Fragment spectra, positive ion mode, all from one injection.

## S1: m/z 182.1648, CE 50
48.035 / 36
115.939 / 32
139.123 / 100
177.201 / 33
Best ion formula, uncertain: C10H20N3+. Much of the strong signal is not assigned to this ion. RT 10.5 min.

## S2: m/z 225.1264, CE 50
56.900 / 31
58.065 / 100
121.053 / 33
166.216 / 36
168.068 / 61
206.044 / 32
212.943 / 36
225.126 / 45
The ion is C8H21N2O3S+. This scan alone may not settle the call. RT 10.5 min.

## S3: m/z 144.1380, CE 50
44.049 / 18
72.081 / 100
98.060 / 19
Ion C8H18NO+, likely [M+H]+ of C8H17NO; structure open. The spectrum may be mixed. RT 10.5 min.
Peak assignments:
72.081 C4H10N+ loss of C4H8O
44.049 C2H6N+ loss of C6H12O

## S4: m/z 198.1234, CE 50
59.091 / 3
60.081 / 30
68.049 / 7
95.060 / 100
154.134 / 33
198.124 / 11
[M+H]+ of C9H15N3O2, probably Hercynine, C[N+](C)(C)C(Cc1cnc[nH]1)C(=O)[O-]. Class: Carboxylic acids and derivatives. RT 10.5 min.
Candidates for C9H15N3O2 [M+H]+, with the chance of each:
Hercynine, C[N+](C)(C)C(Cc1cnc[nH]1)C(=O)[O-] (0.71)
none of these (0.29)
Peak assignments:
198.124 precursor
154.134 C8H16N3+ loss of CO2
95.060 C5H7N2+ loss of C4H9NO2
68.049 C4H6N+ loss of C5H10N2O2
60.081 C3H10N+ protonated trimethylamine

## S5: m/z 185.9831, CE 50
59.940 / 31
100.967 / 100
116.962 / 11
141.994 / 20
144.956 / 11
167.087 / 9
Likely inorganic or metal-containing ion. RT 10.5 min.

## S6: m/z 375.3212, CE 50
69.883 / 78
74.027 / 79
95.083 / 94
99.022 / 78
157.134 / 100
Best ion formula, uncertain: C20H43N2O4+. This scan alone may not settle the call. RT 10.5 min.

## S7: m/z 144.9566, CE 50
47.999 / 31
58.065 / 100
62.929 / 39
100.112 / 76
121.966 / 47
Likely inorganic or metal-containing ion. The spectrum may be mixed. RT 10.5 min.

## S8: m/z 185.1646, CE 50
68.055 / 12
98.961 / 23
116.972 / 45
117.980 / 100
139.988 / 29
Likely inorganic or metal-containing ion. The spectrum may be mixed. RT 10.5 min.

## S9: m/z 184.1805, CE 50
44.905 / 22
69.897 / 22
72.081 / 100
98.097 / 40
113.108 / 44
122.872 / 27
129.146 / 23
Ion C10H22N3+, likely [M+H]+ of C10H21N3; structure open. RT 10.6 min.
Candidates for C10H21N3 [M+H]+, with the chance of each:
N'-(3,4,5,6-tetrahydro-2H-azepin-7-yl)butane-1,4-diamine, NCCCCNC1=NCCCCC1 (0.17)
none of these (0.83)
Peak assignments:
113.108 C6H13N2+ loss of C4H9N
98.097 C6H12N+ loss of C4H10N2
72.081 C4H10N+ loss of C6H12N2

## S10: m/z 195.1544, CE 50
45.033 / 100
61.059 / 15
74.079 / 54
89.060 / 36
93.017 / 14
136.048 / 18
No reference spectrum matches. Formula: undetermined. The spectrum may be mixed. RT 10.6 min.

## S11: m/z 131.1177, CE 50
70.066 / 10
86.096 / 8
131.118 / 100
The ion is C6H15N2O+. This scan alone may not settle the call. RT 10.6 min.
Candidates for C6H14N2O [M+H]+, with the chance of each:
1-Piperazineethanol, OCCN1CCNCC1 (0.07)
2-(3-aminobutan-2-ylideneamino)ethanol, CC(=NCCO)C(C)N (0.04)
none of these (0.89)
Peak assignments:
131.118 precursor
86.096 C5H12N+ loss of CH3NO
70.066 C4H8N+ loss of C2H7NO

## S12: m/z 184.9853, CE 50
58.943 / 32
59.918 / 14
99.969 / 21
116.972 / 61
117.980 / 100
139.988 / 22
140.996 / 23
Likely inorganic or metal-containing ion. RT 10.6 min.

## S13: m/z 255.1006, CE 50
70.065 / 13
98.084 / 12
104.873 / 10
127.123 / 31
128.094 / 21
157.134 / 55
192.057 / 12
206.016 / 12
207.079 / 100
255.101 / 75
Best ion formula, uncertain: C8H19N2O5S+. This scan alone may not settle the call. RT 10.6 min.
Peak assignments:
255.101 precursor
207.079 C7H15N2O3S+ loss of CH4O2
157.134 C8H17N2O+ loss of H2O4S
127.123 C7H15N2+ loss of CH4O5S
70.065 C4H8N+ loss of C4H11NO5S

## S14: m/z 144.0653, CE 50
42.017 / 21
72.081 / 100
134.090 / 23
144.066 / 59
Ion C6H10NO3+, likely [M+H]+ of C6H9NO3; structure open. The spectrum may be mixed. RT 10.6 min.
Candidates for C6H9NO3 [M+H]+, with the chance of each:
Trimethadione, CN1C(=O)OC(C)(C)C1=O (0.43)
3-amino-3,4-dimethyloxolane-2,5-dione, CC1C(=O)OC(=O)C1(C)N (0.04)
none of these (0.53)
Peak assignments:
144.066 precursor
72.081 C4H10N+ loss of C2O3

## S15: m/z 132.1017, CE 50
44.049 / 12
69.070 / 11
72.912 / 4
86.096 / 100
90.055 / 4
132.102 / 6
[M+H]+ of C6H13NO2; probably Leucine, CC(C)CC(N)C(=O)O or a near isomer. Class: Carboxylic acids and derivatives. RT 10.6 min.
Candidates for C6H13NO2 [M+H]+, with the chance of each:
Leucine, CC(C)CC(N)C(=O)O (0.82)
none of these (0.18)
Peak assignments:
132.102 precursor
86.096 C5H12N+ loss of CH2O2
69.070 C5H9+ loss of CH5NO2
44.049 C2H6N+ loss of C4H8O2

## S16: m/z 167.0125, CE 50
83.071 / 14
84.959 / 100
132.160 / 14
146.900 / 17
Likely inorganic or metal-containing ion. RT 10.6 min.

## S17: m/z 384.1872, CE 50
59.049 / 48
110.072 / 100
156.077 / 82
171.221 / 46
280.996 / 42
Best ion formula, uncertain: C16H26N5O6+. This scan alone may not settle the call. RT 10.6 min.
Candidates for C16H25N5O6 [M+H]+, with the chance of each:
CC(C)(C)OC(=O)NC(CCC(N)=O)C(=O)NC(Cc1cnc[nH]1)C(=O)O (in silico) (0.08)
CC(C)C(NC(=O)C(N)CCC(=O)O)C(=O)NC(Cc1cnc[nH]1)C(=O)O (0.03)
CC(C)CC(NC(=O)C(N)CC(=O)O)C(=O)NC(Cc1cnc[nH]1)C(=O)O (0.03)
none of these (0.86)
Peak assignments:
156.077 C6H10N3O2+
110.072 C5H8N3+
59.049 C3H7O+

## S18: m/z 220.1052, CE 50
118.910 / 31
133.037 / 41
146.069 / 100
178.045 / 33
Best ion formula, uncertain: C9H15N3NaO2+. RT 10.6 min.
Peak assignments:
146.069 C6H9N3Na+ loss of C3H6O2
133.037 C5H6N2NaO+ loss of C4H9NO

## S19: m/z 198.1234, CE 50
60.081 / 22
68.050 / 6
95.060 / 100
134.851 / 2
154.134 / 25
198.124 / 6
[M+H]+ of C9H15N3O2, probably Hercynine, C[N+](C)(C)C(Cc1cnc[nH]1)C(=O)[O-]. Class: Carboxylic acids and derivatives. RT 10.6 min.
Candidates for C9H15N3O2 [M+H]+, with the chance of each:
Hercynine, C[N+](C)(C)C(Cc1cnc[nH]1)C(=O)[O-] (0.71)
none of these (0.29)
Peak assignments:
198.124 precursor
154.134 C8H16N3+ loss of CO2
95.060 C5H7N2+ loss of C4H9NO2
68.050 C4H6N+ loss of C5H10N2O2
60.081 C3H10N+ protonated trimethylamine

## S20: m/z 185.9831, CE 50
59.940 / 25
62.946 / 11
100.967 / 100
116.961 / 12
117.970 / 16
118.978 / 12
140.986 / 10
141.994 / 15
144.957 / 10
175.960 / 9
Likely inorganic or metal-containing ion. RT 10.6 min.

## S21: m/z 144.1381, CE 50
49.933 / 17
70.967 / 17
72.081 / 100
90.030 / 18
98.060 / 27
Ion C8H18NO+, likely [M+H]+ of C8H17NO; structure open. The spectrum may be mixed. RT 10.6 min.
Peak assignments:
72.081 C4H10N+ loss of C4H8O

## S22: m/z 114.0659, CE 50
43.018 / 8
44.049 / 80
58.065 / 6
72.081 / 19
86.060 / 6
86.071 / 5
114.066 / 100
[M+H]+ of C4H7N3O, probably Creatinine, CN1CC(=O)NC1=N. Class: Carboxylic acids and derivatives. RT 10.6 min.
Candidates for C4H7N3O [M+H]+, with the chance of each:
Creatinine, CN1CC(=O)NC1=N (0.87)
none of these (0.13)
Peak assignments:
114.066 precursor
86.071 C3H8N3+ loss of CO
58.065 C3H8N+ loss of CN2O
44.049 C2H6N+ loss of C2H2N2O
43.018 C2H3O+ loss of C2H5N3

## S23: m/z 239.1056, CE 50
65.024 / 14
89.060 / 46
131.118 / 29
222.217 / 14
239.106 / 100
Ion C8H19N2O4S+, likely [M+H]+ of C8H18N2O4S; structure open. The spectrum may be mixed. RT 10.6 min.
Candidates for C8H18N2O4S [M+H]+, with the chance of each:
4-(2-Hydroxyethyl)-1-piperazineethanesulfonic acid, O=S(=O)(O)CCN1CCN(CCO)CC1 (0.43)
none of these (0.57)
Peak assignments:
239.106 precursor
131.118 C6H15N2O+ loss of C2H4O3S
89.060 C4H9O2+ loss of C4H10N2O2S
65.024 CH5O3+ loss of C7H14N2OS

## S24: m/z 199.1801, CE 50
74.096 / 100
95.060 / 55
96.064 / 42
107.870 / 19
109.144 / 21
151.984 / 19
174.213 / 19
Ion C11H23N2O+, likely [M+H]+ of C11H22N2O; structure open. This scan alone may not settle the call. RT 10.6 min.
Candidates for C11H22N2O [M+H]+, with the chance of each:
3-cyclohexyl-1,1-diethylurea, CCN(CC)C(=O)NC1CCCCC1 (0.30)
none of these (0.70)
Peak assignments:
95.060 C5H7N2+ loss of C6H16O
74.096 C4H12N+ loss of C7H11NO

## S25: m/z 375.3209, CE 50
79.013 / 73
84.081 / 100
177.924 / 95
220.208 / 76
Best ion formula, uncertain: C20H43N2O4+. This scan alone may not settle the call. RT 10.6 min.
Peak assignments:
84.081 C5H10N+

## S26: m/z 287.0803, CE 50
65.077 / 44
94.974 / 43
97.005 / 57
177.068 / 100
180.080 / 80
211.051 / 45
Best ion formula, uncertain: C9H21O6P2+. This scan alone may not settle the call. RT 10.6 min.

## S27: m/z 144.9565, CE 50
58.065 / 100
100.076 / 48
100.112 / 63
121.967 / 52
Likely inorganic or metal-containing ion. This scan alone may not settle the call. The spectrum may be mixed. RT 10.6 min.

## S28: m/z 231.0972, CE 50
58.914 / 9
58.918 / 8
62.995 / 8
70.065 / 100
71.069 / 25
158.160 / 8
Best ion formula, uncertain: C9H15N2O5+. RT 10.6 min.
Peak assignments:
70.065 C4H8N+ loss of C5H7NO5

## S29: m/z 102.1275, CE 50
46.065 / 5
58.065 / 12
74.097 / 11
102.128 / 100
[M+H]+ of C6H15N, probably Triethylamine, CCN(CC)CC. Class: Organonitrogen compounds. RT 10.6 min.
Candidates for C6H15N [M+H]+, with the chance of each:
Triethylamine, CCN(CC)CC (0.71)
none of these (0.29)
Peak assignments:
102.128 precursor
74.097 C4H12N+ loss of C2H4
58.065 C3H8N+ loss of C3H8
46.065 C2H8N+ loss of C4H8

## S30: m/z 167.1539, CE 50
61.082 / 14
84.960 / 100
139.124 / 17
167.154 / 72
Best ion formula, uncertain: C10H19N2+. Much of the strong signal is not assigned to this ion. The spectrum may be mixed. RT 10.7 min.

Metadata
Mass spectrometer: Thermo Orbitrap Exploris 240
Sample: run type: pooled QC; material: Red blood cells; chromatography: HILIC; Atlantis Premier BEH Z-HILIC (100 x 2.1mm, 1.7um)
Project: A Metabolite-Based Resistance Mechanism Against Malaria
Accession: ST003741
